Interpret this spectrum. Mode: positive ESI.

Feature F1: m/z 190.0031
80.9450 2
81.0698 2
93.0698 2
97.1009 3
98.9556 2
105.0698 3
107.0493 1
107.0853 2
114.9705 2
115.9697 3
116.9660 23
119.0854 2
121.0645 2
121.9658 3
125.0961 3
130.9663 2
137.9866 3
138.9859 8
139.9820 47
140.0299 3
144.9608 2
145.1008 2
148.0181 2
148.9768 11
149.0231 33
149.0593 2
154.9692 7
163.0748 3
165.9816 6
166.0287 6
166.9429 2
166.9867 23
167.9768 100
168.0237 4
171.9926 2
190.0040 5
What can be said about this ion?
Reads as inorganic or metal-containing ion. A better scan would help confirm this. Estimated probability 0.75. Retention time: 2.4 min.

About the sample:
Acquired on: Q Exactive
Sample metadata: method: C18 reverse phase, positive ESI, Q Exactive; material: altertoxin II; extract: ethyl acetate; run type: standard
Study: Chemical and Genetic Fungal Diversity
